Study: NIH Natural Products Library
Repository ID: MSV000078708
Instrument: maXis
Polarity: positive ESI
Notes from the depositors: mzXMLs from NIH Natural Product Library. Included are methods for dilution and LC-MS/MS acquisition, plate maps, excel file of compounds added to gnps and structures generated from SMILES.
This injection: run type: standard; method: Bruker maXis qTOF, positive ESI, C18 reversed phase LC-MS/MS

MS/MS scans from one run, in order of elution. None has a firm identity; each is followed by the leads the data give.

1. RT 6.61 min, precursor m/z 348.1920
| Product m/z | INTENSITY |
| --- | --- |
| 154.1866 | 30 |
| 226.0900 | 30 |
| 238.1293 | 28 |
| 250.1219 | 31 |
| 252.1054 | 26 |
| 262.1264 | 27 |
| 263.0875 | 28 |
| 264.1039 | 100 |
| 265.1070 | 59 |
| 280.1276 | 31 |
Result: Likely formula C23H25NO2 ([M+H]+, ion C23H26NO2+). A better scan would help confirm this.
Ranked candidates for C23H25NO2 [M+H]+: Mahanine, CC(C)=CCCC1(C)C=Cc2c(c(C)cc3c2[nH]c2cc(O)ccc23)O1 0.13; Pyrafoline D, CC(C)=CCCC1(C)C=Cc2c(ccc3c2[nH]c2cc(O)c(C)cc23)O1 0.06; CC(C)=CCCC1(C)C=Cc2cc3c(cc2O1)[nH]c1cc(O)c(C)cc13 0.04; other 0.77

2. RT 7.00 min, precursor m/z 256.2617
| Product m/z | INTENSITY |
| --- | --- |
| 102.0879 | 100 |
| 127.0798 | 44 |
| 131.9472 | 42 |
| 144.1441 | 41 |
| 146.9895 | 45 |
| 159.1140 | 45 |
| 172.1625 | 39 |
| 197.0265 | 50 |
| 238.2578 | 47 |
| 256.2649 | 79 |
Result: Best ion formula, uncertain: C16H34NO+. A better scan would help confirm this. Some main peaks are unassigned, so the spectrum may be mixed.

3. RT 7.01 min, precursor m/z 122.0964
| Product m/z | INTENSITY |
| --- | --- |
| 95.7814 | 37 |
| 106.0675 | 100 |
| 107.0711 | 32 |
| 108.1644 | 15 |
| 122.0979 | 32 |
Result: Best ion formula, uncertain: C8H12N+. A better scan would help confirm this. Some main peaks are unassigned, so the spectrum may be mixed.

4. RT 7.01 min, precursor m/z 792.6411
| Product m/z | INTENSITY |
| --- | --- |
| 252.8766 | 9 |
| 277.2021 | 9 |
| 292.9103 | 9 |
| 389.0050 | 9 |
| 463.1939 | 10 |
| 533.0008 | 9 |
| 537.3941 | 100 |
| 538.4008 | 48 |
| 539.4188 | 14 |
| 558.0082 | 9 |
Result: Best ion formula, uncertain: C49H87NNaO5+. This ion alone may not settle the call.

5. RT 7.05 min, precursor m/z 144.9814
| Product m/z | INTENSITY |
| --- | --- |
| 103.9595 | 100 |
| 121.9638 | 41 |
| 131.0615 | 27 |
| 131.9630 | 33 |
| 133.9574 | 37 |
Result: Best ion formula, uncertain: C2H7ClO3P+. Some main peaks are unassigned, so the spectrum may be mixed.

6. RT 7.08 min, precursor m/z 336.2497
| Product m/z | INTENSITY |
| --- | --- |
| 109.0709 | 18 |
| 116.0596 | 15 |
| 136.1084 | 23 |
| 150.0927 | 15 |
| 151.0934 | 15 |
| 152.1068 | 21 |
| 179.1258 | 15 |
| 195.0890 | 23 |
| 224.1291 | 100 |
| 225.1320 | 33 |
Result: Ion formula C20H34NO3+; adduct and structure open. A better scan would help confirm this. Some main peaks are unassigned, so the spectrum may be mixed.

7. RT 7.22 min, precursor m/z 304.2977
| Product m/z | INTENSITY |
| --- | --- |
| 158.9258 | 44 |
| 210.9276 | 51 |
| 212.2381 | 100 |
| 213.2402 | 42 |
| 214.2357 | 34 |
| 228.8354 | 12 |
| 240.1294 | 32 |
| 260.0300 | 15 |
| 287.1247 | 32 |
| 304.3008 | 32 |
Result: [M]+ of C21H38N; a weak lead is Benzododecinium, CCCCCCCCCCCC[N+](C)(C)Cc1ccccc1 or something close to it. Some main peaks are unassigned, so the spectrum may be mixed.

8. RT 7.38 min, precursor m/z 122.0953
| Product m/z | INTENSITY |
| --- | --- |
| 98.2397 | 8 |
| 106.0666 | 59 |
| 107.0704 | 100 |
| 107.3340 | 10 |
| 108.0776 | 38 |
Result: Ion formula C8H12N+; adduct and structure open. A better scan would help confirm this. Some main peaks are unassigned, so the spectrum may be mixed.
